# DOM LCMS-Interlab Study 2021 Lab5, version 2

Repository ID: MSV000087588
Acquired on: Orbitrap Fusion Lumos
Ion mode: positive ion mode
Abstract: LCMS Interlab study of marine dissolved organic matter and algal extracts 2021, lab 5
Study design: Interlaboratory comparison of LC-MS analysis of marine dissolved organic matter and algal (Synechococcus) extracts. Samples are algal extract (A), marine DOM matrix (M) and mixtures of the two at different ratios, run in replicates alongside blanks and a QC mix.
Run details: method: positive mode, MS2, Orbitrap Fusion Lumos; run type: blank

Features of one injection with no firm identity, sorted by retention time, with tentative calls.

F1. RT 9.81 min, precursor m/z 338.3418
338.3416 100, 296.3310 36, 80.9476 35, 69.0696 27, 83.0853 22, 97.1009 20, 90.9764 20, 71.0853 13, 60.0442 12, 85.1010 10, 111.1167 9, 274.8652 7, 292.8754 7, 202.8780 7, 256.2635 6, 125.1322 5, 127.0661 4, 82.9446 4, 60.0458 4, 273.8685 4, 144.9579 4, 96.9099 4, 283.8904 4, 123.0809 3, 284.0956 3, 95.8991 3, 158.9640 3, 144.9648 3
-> Ion C22H44NO+, likely [M+H]+ of C22H43NO; structure open.
Assigned peaks: 338.3416 precursor; 296.3310 C20H42N+ (loss of C2H2O); 256.2635 C16H34NO+ (loss of C6H10); 125.1322 C9H17+; 123.0809 C8H11O+; 111.1167 C8H15+; 97.1009 C7H13+; 85.1010 C6H13+; 83.0853 C6H11+; 71.0853 C5H11+; 69.0696 C5H9+; 60.0442 C2H6NO+

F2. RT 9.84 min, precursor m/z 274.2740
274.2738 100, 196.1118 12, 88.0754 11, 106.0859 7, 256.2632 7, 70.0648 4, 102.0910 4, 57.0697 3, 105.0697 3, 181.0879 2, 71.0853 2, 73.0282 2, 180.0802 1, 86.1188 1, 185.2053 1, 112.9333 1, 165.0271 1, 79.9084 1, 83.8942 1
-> Composition C16H36NO2+; not identified further.
Assigned peaks: 274.2738 precursor; 256.2632 C16H34NO+ (loss of H2O); 73.0282 C3H5O2+; 71.0853 C5H11+; 57.0697 C4H9+

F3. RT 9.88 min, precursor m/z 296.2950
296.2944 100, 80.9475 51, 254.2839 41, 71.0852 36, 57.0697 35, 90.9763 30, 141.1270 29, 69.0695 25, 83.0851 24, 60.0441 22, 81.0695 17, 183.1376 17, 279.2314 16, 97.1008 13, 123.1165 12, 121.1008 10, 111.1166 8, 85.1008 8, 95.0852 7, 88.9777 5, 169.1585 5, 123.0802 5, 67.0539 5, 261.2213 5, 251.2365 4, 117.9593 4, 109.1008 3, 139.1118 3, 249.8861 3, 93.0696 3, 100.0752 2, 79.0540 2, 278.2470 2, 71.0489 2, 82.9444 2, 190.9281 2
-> Composition C19H38NO+; not identified further.
Assigned peaks: 296.2944 precursor; 254.2839 C17H36N+ (loss of C2H2O); 251.2365 C17H31O+ (loss of C2H7N); 169.1585 C11H21O+; 141.1270 C9H17O+; 139.1118 C9H15O+; 123.1165 C9H15+; 123.0802 C8H11O+; 121.1008 C9H13+; 111.1166 C8H15+; 109.1008 C8H13+; 100.0752 C5H10NO+; 97.1008 C7H13+; 95.0852 C7H11+; 93.0696 C7H9+; 85.1008 C6H13+; 83.0851 C6H11+; 81.0695 C6H9+; 79.0540 C6H7+; 71.0852 C5H11+; 71.0489 C4H7O+; 69.0695 C5H9+; 67.0539 C5H7+; 60.0441 C2H6NO+; 57.0697 C4H9+

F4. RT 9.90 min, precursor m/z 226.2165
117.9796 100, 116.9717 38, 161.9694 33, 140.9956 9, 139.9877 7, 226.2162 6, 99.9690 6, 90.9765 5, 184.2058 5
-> Tentative composition C14H28NO+. The call may need more than this one scan. Much of the strong signal is not assigned to this ion.

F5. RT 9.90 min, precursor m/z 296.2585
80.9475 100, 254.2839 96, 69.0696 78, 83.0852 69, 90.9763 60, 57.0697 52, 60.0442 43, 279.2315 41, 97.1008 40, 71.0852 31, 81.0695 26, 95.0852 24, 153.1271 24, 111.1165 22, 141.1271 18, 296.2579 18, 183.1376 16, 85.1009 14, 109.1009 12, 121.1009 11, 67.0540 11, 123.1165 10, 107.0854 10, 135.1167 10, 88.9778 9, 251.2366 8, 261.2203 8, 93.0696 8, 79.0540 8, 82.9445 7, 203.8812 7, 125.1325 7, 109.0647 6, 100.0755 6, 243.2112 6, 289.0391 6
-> Composition C18H34NO2+; not identified further.
Assigned peaks: 296.2579 precursor; 279.2315 C18H31O2+ (loss of NH3); 261.2203 C18H29O+ (loss of H2O + NH3); 251.2366 C17H31O+ (loss of CH3NO); 243.2112 C18H27+ (loss of 2 H2O + NH3); 183.1376 C11H19O2+; 153.1271 C10H17O+; 141.1271 C9H17O+; 135.1167 C10H15+; 125.1325 C9H17+; 123.1165 C9H15+; 121.1009 C9H13+; 111.1165 C8H15+; 109.1009 C8H13+; 109.0647 C7H9O+; 107.0854 C8H11+; 100.0755 C5H10NO+; 97.1008 C7H13+; 95.0852 C7H11+; 93.0696 C7H9+; 85.1009 C6H13+; 83.0852 C6H11+; 81.0695 C6H9+; 79.0540 C6H7+; 71.0852 C5H11+; 69.0696 C5H9+; 67.0540 C5H7+; 60.0442 C2H6NO+; 57.0697 C4H9+

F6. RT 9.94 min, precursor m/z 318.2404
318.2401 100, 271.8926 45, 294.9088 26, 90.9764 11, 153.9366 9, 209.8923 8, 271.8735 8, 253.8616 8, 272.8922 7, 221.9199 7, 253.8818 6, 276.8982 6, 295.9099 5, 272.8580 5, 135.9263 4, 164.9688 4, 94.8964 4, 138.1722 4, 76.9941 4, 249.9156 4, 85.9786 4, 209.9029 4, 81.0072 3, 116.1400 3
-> Composition C18H33NNaO2+; not identified further. Another ion of the same compound would help confirm this.

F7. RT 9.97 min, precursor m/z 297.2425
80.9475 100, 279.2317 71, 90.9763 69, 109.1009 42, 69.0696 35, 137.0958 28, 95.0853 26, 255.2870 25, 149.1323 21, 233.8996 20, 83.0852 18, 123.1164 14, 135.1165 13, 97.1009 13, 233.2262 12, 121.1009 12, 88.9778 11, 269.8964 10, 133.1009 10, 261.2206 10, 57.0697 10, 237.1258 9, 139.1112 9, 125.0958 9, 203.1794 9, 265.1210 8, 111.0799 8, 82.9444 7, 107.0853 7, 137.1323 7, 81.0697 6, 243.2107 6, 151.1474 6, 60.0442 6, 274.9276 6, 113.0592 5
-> Composition C18H33O3+; not identified further.
Assigned peaks: 279.2317 C18H31O2+ (loss of H2O); 261.2206 C18H29O+ (loss of 2 H2O); 243.2107 C18H27+ (loss of 3 H2O); 233.2262 C17H29+ (loss of CH2O2 + H2O); 203.1794 C15H23+ (loss of C3H10O3); 151.1474 C11H19+; 149.1323 C11H17+; 139.1112 C9H15O+; 137.1323 C10H17+; 137.0958 C9H13O+; 135.1165 C10H15+; 133.1009 C10H13+; 125.0958 C8H13O+; 123.1164 C9H15+; 121.1009 C9H13+; 113.0592 C6H9O2+; 111.0799 C7H11O+; 109.1009 C8H13+; 107.0853 C8H11+; 97.1009 C7H13+; 95.0853 C7H11+; 83.0852 C6H11+; 81.0697 C6H9+; 69.0696 C5H9+; 57.0697 C4H9+

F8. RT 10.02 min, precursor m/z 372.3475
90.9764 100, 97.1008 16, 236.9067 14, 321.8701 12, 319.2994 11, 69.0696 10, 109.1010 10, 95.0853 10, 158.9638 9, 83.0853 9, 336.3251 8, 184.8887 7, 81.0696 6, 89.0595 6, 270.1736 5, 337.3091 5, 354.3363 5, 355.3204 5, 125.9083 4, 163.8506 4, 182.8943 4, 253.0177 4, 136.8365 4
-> Composition C22H46NO3+; not identified further. Much of the strong signal is not assigned to this ion.

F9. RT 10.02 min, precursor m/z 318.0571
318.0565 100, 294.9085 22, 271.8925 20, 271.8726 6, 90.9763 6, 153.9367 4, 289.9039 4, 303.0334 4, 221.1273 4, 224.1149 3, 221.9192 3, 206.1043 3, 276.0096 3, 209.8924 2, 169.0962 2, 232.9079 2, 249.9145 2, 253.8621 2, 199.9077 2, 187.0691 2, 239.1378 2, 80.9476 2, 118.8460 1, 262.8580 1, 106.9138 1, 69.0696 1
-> Reads as inorganic or metal-containing ion.

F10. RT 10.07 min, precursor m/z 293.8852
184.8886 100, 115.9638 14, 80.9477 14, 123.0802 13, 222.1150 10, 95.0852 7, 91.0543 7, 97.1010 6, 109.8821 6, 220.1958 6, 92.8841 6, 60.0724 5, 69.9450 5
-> Fragments with one fitting formula: 91.0543 C7H7+.

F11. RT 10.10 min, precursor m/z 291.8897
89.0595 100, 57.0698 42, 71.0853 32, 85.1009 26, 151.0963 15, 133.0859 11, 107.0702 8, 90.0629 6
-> Fragments with one fitting formula: 89.0595 C4H9O2+, 85.1009 C6H13+, 71.0853 C5H11+, 57.0698 C4H9+. Often a marker: 89.0595 (polyethylene glycol unit); isomers are possible.

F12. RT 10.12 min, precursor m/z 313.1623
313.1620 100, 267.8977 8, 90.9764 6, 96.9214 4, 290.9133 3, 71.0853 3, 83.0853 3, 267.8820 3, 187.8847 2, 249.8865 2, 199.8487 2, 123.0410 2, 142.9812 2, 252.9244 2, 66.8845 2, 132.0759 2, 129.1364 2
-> Fragments with one fitting formula: 83.0853 C6H11+, 71.0853 C5H11+.

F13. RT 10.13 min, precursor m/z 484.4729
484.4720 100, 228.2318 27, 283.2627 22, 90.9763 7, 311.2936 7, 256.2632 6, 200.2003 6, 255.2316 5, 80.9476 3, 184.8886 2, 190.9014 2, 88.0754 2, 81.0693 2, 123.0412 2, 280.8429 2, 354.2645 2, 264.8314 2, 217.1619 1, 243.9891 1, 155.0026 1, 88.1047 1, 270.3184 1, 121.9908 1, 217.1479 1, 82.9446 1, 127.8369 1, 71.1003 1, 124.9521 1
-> Tentative composition C30H62NO3+.
Assigned peaks: 484.4720 precursor; 311.2936 C20H39O2+; 283.2627 C18H35O2+; 256.2632 C16H34NO+; 255.2316 C16H31O2+; 228.2318 C14H30NO+; 200.2003 C12H26NO+; 88.0754 C4H10NO+; 81.0693 C6H9+

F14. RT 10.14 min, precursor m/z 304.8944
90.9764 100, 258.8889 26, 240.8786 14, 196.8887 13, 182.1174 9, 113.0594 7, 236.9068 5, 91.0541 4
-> Reads as inorganic or metal-containing ion.

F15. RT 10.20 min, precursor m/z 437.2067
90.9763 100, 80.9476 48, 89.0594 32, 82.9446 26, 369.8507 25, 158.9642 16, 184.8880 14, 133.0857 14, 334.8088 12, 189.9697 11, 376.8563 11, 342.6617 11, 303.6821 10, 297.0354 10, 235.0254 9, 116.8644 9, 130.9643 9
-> Tentative composition C18H39KO7P+. Another ion of the same compound would help confirm this.
